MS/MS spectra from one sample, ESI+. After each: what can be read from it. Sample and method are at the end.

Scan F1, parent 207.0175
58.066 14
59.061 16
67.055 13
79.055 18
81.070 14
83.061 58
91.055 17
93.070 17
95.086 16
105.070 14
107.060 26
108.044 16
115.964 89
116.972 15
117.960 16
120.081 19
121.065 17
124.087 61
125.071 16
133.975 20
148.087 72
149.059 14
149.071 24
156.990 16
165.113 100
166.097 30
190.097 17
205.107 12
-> Reads as inorganic or metal-containing ion. A better scan would help confirm this. It comes off at 337 s.

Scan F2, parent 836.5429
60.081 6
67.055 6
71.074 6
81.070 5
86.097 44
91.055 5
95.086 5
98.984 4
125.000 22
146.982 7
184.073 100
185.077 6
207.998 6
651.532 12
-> Tentatively the lipid PS 40:6 (C46H78NO10P, [M+H]+). A better scan would help confirm this. It comes off at 336 s.

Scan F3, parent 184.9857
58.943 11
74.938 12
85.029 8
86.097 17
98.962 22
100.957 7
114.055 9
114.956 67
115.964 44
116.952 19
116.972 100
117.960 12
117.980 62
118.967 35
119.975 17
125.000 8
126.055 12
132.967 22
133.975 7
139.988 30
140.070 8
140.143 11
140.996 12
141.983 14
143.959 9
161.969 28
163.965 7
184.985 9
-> Reads as inorganic or metal-containing ion. It comes off at 339 s.

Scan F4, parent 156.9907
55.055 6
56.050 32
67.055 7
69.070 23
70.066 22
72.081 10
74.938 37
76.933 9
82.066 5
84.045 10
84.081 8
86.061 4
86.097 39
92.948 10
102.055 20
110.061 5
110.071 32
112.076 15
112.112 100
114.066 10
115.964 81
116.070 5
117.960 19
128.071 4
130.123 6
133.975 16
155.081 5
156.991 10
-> Reads as inorganic or metal-containing ion. A better scan would help confirm this. It comes off at 340 s.

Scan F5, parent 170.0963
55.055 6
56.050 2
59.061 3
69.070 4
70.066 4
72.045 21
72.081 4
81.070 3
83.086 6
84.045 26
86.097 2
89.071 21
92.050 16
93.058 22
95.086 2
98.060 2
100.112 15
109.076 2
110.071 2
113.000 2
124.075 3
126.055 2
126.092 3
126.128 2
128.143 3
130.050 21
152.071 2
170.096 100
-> Neutral losses: C6H6 to 92.050. Fragment formulas: 92.050 C6H6N+, 55.055 C4H7+. Composition C12H12N+; not identified further. It comes off at 336 s.

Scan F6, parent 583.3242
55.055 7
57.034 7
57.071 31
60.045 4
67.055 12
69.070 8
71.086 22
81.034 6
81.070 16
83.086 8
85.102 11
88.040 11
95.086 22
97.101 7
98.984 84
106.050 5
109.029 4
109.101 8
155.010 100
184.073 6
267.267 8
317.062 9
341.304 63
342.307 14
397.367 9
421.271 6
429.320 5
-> Main product ions: 155.010 C3H8O5P+, 98.984 H4O4P+. Probably LPI 18:0, C27H53O12P, as [M+H-H2O]+. It comes off at 337 s.

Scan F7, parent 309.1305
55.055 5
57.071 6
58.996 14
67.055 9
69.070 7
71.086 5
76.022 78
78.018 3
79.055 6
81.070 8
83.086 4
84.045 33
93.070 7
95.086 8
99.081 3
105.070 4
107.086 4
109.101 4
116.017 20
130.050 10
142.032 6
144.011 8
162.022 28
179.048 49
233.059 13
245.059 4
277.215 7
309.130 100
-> Best ion formula, uncertain: C11H21N2O8+. This spectrum alone may not be enough to confirm it. Much of the strong signal is not assigned to this ion. It comes off at 338 s.

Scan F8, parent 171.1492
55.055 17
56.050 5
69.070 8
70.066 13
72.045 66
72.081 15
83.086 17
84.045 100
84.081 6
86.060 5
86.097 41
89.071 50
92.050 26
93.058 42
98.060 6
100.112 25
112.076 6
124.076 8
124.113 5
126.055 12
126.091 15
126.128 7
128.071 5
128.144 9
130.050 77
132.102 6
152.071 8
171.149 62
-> Neutral losses: C2H7N to 126.091. Peaks explained: 84.045 C4H6NO+, 72.045 C3H6NO+. Best ion formula, uncertain: C9H19N2O+. It comes off at 339 s.

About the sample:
Organism or sample type: Mus musculus
Instrument: Q Exactive Plus
Strain: C3H/HeJ
Time: 17 days after infection
Material: oesophagus
Health: acute Chagas disease
Treatment: infected, vehicle (water)
Method: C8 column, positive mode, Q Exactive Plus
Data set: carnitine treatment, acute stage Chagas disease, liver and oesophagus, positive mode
